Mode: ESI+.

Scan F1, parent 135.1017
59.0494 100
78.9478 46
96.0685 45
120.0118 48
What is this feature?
Ion C6H15O3+, likely [M+H]+ of C6H14O3; structure open. Much of the strong signal is not assigned to this ion. Retention 1082 s. Energy setting: 35.

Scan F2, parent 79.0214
53.0542 13
57.5727 13
61.0110 15 C2H5S+ loss of H2O
63.9981 100
79.0217 64 precursor
Best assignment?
Composition C2H7OS+; not identified further. (p = 1.00). Retention 1082 s. Energy setting: 35.
Possible structures for C2H6OS [M+H]+ (probability): Dimethyl sulfoxide, C[S+](C)[O-] (0.10); 2-Mercaptoethanol, OCCS (0.05); none of these (0.85)

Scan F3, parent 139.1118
52.8993 8
52.9795 7
67.9862 6
69.0339 100 C4H5O+ loss of C5H10
78.9121 7
83.0495 10 C5H7O+ loss of C4H8
93.0701 12 C7H9+ loss of C2H6O
107.8608 7
139.1122 82 precursor
Which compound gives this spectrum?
[M+H]+ of C9H14O; best candidate, uncertain: Isophorone, CC1=CC(=O)CC(C)(C)C1. (p = 0.53). Retention 1083 s. Energy setting: 35.
Possible structures for C9H14O [M+H]+ (probability): Isophorone, CC1=CC(=O)CC(C)(C)C1 (0.53); 3,4,5-trimethylcyclohex-2-en-1-one, CC1=CC(=O)CC(C)C1C (0.08); 3,5,6-trimethylcyclohex-2-en-1-one, CC1=CC(=O)C(C)C(C)C1 (0.05); none of these (0.34)

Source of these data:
Organism: Vibrio cholerae
Instrument: Thermo Fusion Orbitrap
Strain: N16961 background
Method: hilic pos
Material: bacterial cells
Run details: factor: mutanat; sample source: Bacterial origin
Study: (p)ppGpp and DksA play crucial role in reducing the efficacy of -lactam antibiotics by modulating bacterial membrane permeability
